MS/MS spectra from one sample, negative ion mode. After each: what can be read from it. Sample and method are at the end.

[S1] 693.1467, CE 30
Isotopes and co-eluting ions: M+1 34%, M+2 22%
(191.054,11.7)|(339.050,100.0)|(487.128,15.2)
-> Likely formula C34H30O16 ([M-H]-, ion C34H29O16-). A better scan would help confirm this. Observed at 4.8 min.
Peaks: m/z 339.050 C18H11O7-

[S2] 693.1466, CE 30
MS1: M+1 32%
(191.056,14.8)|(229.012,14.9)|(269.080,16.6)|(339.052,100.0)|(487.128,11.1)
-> Likely formula C34H30O16 ([M-H]-, ion C34H29O16-). A better scan would help confirm this. Observed at 5.0 min.
Peaks: m/z 339.052 C18H11O7-; m/z 191.056 C7H11O6-

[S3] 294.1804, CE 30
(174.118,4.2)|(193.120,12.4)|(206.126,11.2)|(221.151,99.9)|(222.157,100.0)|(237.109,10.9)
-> Best ion formula, uncertain: C17H25O4-. The selected precursor is its M+1 isotope peak. Observed at 4.9 min.

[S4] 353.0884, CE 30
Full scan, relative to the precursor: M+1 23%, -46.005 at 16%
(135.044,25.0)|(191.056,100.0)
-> Composition C16H17O9-; not identified further. Class: Organooxygen compounds. Observed at 4.9 min.
Peaks: m/z 191.056 C7H11O6-; m/z 135.044 C8H7O2-

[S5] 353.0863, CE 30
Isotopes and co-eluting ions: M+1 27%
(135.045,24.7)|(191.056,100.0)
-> Likely Chlorogenic Acid, O=C(C=Cc1ccc(O)c(O)c1)OC1CC(O)(C(=O)O)CC(O)C1O (C16H18O9, [M-H]-). Class: Organooxygen compounds. Observed at 5.0 min.
Possible structures for C16H18O9 [M-H]- (probability): Chlorogenic Acid, O=C(C=Cc1ccc(O)c(O)c1)OC1CC(O)(C(=O)O)CC(O)C1O (0.88); something else (0.12)
Peaks: m/z 191.056 C7H11O6- quinate; m/z 135.045 C8H7O2- from *C=Cc1ccc(O)c(O)c1

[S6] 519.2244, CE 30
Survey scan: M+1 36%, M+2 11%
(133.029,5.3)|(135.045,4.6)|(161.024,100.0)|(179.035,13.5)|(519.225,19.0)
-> Best ion formula, uncertain: C27H35O10-. Observed at 4.8 min.
Peaks: m/z 519.225 C27H35O10- precursor; m/z 179.035 C9H7O4-; m/z 161.024 C9H5O3-; m/z 135.045 C8H7O2-; m/z 133.029 C8H5O2-

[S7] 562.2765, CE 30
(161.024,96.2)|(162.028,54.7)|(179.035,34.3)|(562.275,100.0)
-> Likely formula C30H42O10 ([M-H]-, ion C30H41O10-). The selected precursor is its M+1 isotope peak. Observed at 4.7 min.

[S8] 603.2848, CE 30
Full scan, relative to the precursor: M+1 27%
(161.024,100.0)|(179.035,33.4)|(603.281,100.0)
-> Best ion formula, uncertain: C32H43O11-. Observed at 5.1 min.
Peaks: m/z 603.281 C32H43O11- precursor; m/z 179.035 C9H7O4-; m/z 161.024 C9H5O3-

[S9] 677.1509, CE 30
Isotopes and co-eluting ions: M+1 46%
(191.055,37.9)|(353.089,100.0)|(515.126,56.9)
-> Best ion formula, uncertain: C34H29O15-. Observed at 5.0 min.

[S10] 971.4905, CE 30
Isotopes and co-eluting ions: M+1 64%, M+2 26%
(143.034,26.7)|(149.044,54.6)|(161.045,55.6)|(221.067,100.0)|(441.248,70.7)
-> Best ion formula, uncertain: C48H75O20-. A better scan would help confirm this. Observed at 5.0 min.
Possible structures for C47H74O18 [M+HCOO]- (probability): Purpurea glycoside A, CC1OC(OC2C(C)OC(OC3CCC4(C)C(CCC5C4CCC4(C)C(C6=CC(=O)OC6)CCC54O)C3)CC2OC2CC(OC3OC(CO)C(O)C(O)C3O)C(O)C(C)O2)CC(O)C1O (0.26); something else (0.74)
Peaks: m/z 441.248 C23H37O8-; m/z 221.067 C8H13O7-; m/z 161.045 C6H9O5-; m/z 149.044 C5H9O5-; m/z 143.034 C6H7O4-

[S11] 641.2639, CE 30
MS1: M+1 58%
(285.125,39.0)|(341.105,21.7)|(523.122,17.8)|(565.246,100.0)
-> Composition C35H37N4O8-; not identified further. A better scan would help confirm this. Observed at 4.8 min.

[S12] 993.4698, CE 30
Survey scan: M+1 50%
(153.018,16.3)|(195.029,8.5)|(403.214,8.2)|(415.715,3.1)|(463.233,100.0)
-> Best ion formula, uncertain: C48H74NaO20-. This ion alone may not settle the call. Observed at 5.0 min.
Peaks: m/z 463.233 C25H35O8-; m/z 195.029 C9H7O5-; m/z 153.018 C5H6NaO4-

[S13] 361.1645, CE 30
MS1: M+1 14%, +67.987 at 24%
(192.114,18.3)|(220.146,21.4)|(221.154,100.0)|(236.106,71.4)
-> Best ion formula, uncertain: C18H26NaO6-. This ion alone may not settle the call. Observed at 4.9 min.
Peaks: m/z 236.106 C13H16O4-•; m/z 221.154 C14H21O2-; m/z 220.146 C14H20O2-•; m/z 192.114 C12H16O2-•

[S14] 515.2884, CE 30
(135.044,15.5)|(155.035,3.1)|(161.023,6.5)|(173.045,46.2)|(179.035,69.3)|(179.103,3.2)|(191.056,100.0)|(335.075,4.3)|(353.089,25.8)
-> Tentative formulas, best first: C26H43O10- (score 0.36, explains 73%); C27H39N4O6- (score 0.27, explains 83%). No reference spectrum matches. The spectrum may be mixed. Observed at 4.9 min.

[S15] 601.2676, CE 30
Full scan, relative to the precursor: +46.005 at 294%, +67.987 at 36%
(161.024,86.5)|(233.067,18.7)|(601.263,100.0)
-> Best ion formula, uncertain: C32H41O11-. This ion alone may not settle the call. Observed at 5.1 min.
Peaks: m/z 601.263 C32H41O11- precursor; m/z 233.067 C9H13O7-; m/z 161.024 C9H5O3-

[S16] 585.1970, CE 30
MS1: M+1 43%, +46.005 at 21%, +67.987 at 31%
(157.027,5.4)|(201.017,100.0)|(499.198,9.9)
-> Likely formula C28H36O12 ([M+Na-2H]-, ion C28H34NaO12-). This ion alone may not settle the call. Observed at 4.7 min.
Peaks: m/z 499.198 C27H31O9- loss of CH3NaO3; m/z 201.017 C9H6NaO4-; m/z 157.027 C8H6NaO2-

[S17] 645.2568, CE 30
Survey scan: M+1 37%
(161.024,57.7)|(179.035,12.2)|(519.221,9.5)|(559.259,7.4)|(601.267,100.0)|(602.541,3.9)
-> Best ion formula, uncertain: C33H41O13-. Observed at 4.8 min.

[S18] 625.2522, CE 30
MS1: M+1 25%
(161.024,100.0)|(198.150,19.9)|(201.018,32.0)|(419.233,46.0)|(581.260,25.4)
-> Neutral losses: CO2 to 581.260. Tentative formulas, best first: C31H37N4O10- (score 0.17, explains 100%). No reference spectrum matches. Observed at 4.7 min.

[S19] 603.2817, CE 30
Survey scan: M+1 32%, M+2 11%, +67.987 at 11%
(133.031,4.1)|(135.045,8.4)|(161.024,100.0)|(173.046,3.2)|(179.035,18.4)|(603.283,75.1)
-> Best ion formula, uncertain: C32H43O11-. Observed at 4.7 min.
Peaks: m/z 603.283 C32H43O11- precursor; m/z 179.035 C9H7O4-; m/z 161.024 C9H5O3-; m/z 135.045 C8H7O2-

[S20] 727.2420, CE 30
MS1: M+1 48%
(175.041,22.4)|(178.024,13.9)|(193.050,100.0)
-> Likely formula C40H40O13 ([M-H]-, ion C40H39O13-). A better scan would help confirm this. Observed at 5.0 min.
Peaks: m/z 193.050 C10H9O4-

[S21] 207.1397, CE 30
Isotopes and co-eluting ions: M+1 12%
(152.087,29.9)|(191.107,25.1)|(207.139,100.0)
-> Composition C13H19O2-; not identified further. A better scan would help confirm this. Observed at 4.8 min.

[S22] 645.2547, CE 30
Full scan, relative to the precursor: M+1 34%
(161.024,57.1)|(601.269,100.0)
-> Best ion formula, uncertain: C33H41O13-. A better scan would help confirm this. Observed at 5.1 min.

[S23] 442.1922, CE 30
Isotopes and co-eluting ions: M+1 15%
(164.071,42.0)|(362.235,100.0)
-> Best ion formula, uncertain: C21H32NO7S-. A better scan would help confirm this. Observed at 4.9 min.

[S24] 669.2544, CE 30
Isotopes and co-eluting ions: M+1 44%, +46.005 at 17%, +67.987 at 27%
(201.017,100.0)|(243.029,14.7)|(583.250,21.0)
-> Best ion formula, uncertain: C33H42NaO13-. This ion alone may not settle the call. Observed at 4.8 min.
Peaks: m/z 583.250 C30H40NaO10- loss of C3H2O3; m/z 243.029 C13H7O5-; m/z 201.017 C9H6NaO4-

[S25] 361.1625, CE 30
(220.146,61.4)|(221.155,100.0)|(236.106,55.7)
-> Best ion formula, uncertain: C18H26NaO6-. This ion alone may not settle the call. Observed at 4.9 min.
Peaks: m/z 221.155 C14H21O2-; m/z 220.146 C14H20O2-•

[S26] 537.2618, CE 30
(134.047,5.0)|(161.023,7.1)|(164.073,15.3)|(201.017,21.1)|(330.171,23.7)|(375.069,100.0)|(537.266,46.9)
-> Best ion formula, uncertain: C30H37N2O7-. A better scan would help confirm this. Much of the strong signal is not assigned to this ion. The spectrum may be mixed. Observed at 4.8 min.

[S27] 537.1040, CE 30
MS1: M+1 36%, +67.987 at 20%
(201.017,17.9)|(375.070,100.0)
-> Likely 3,4-di-O-caffeoylquinic acid, O=C(C=Cc1ccc(O)c(O)c1)OC1CC(O)(C(=O)O)CC(O)C1OC(=O)C=Cc1ccc(O)c(O)c1 (C25H24O12, [M+Na-2H]-). This ion alone may not settle the call. Observed at 5.1 min.
Peaks: m/z 201.017 C9H6NaO4-

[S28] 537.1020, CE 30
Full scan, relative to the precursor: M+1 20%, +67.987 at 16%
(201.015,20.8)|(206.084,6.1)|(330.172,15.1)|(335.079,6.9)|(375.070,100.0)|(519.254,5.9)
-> Likely 3,4-di-O-caffeoylquinic acid, O=C(C=Cc1ccc(O)c(O)c1)OC1CC(O)(C(=O)O)CC(O)C1OC(=O)C=Cc1ccc(O)c(O)c1 (C25H24O12, [M+Na-2H]-). Class: Organooxygen compounds. This ion alone may not settle the call. Observed at 4.9 min.
Peaks: m/z 375.070 C16H16NaO9-

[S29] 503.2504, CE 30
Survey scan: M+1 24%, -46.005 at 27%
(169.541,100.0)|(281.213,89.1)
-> Best ion formula, uncertain: C24H39O11-. A better scan would help confirm this. Much of the strong signal is not assigned to this ion. Observed at 4.7 min.

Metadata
Organism or sample type: Ipomoea batatas
MS platform: Shimadzu LCMS-9030
Study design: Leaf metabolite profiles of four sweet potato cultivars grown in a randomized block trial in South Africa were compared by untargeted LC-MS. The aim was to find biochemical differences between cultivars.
Strain: Jane
Extract: 80% methanol
Material: leaves
Method: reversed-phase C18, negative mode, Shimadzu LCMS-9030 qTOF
Sample metadata: sample source: leaves Biological Replication
Data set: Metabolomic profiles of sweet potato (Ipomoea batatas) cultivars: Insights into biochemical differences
